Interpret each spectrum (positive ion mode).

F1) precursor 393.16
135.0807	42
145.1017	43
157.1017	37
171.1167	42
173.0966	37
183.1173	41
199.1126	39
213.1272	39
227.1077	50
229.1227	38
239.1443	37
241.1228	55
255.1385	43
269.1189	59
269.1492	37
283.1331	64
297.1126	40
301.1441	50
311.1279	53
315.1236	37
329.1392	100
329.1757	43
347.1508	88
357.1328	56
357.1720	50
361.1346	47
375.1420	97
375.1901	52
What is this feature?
Reads as calcium adduct ion (CaC16H32NO5Cl+). Estimated probability 0.65. Observed at 5.2 min.

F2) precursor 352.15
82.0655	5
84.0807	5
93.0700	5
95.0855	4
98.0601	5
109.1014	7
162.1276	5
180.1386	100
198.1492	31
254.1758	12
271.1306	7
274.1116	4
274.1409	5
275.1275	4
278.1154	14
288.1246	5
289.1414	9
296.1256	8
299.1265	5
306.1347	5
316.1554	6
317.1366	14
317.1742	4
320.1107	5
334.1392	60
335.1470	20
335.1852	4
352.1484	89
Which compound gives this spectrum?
Low-mass fragments fit 162.1276 C11H16N+, 109.1014 C8H13+, 93.0700 C7H9+. Observed at 5.2 min.

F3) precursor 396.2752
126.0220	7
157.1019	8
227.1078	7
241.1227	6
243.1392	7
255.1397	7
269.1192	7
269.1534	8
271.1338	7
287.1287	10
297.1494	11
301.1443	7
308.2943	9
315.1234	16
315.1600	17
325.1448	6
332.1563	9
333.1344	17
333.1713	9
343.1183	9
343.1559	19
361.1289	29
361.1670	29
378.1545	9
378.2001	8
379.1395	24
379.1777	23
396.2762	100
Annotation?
Low-mass fragments fit 157.1019 C12H13+. Observed at 5.2 min.

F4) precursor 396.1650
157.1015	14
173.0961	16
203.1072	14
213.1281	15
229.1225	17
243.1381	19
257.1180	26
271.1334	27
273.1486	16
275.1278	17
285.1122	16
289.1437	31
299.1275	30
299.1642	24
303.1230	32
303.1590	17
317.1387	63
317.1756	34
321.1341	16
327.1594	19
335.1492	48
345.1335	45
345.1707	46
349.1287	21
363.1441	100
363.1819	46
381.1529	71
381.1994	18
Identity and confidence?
Low-mass fragments fit 157.1015 C12H13+. Observed at 5.6 min.

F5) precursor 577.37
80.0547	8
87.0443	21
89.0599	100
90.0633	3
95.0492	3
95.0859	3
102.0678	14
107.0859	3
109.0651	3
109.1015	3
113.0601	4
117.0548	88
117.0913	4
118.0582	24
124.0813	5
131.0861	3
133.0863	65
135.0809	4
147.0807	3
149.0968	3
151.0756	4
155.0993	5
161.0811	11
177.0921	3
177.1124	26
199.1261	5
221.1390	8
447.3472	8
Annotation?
Low-mass fragments fit 161.0811 C7H13O4+, 133.0863 C6H13O3+, 117.0548 C5H9O3+, 89.0599 C4H9O2+, 87.0443 C4H7O2+. Often a marker: 133.0863 (polyethylene glycol unit), 89.0599 (polyethylene glycol unit); isomers are possible. Observed at 5.8 min.

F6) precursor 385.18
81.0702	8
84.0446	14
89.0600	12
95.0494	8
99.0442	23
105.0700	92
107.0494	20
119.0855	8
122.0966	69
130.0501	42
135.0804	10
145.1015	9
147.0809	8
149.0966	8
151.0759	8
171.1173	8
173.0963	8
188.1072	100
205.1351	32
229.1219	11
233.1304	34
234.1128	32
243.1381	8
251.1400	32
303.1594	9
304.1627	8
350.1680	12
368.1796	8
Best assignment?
Low-mass fragments fit 171.1173 C13H15+, 151.0759 C9H11O2+, 149.0966 C10H13O+, 145.1015 C11H13+, 135.0804 C9H11O+, 130.0501 C5H8NO3+, 122.0966 C8H12N+, 119.0855 C9H11+, 107.0494 C7H7O+, 105.0700 C8H9+, 99.0442 C5H7O2+, 95.0494 C6H7O+, 89.0600 C4H9O2+, 84.0446 C4H6NO+, 81.0702 C6H9+. Observed at 5.9 min.

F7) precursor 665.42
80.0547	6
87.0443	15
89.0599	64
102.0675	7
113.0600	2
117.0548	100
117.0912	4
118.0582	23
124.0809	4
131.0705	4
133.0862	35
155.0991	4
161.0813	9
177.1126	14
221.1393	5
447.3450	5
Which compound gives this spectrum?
Low-mass fragments fit 161.0813 C7H13O4+, 133.0862 C6H13O3+, 117.0548 C5H9O3+, 89.0599 C4H9O2+, 87.0443 C4H7O2+. Often a marker: 133.0862 (polyethylene glycol unit), 89.0599 (polyethylene glycol unit); isomers are possible. Observed at 6.0 min.

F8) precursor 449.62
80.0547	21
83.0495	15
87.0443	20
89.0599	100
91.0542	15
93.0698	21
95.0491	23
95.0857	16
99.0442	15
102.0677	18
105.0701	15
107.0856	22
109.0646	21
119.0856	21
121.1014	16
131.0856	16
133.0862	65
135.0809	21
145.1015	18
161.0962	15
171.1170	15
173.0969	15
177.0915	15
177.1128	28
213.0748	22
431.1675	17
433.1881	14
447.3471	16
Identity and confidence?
Low-mass fragments fit 171.1170 C13H15+, 145.1015 C11H13+, 135.0809 C9H11O+, 133.0862 C6H13O3+, 131.0856 C10H11+, 121.1014 C9H13+, 119.0856 C9H11+, 109.0646 C7H9O+, 107.0856 C8H11+, 105.0701 C8H9+, 99.0442 C5H7O2+, 95.0857 C7H11+, 95.0491 C6H7O+, 93.0698 C7H9+, 91.0542 C7H7+, 89.0599 C4H9O2+, 87.0443 C4H7O2+, 83.0495 C5H7O+. Often a marker: 133.0862 (polyethylene glycol unit), 91.0542 (benzyl or tropylium), 89.0599 (polyethylene glycol unit); isomers are possible. Observed at 6.0 min.

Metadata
Source given for the study: environmental samples
MS platform: Q Exactive
Material: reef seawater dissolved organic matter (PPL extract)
Setting: coral reef, Moorea
Extract: solid-phase extraction (PPL)
Dataset: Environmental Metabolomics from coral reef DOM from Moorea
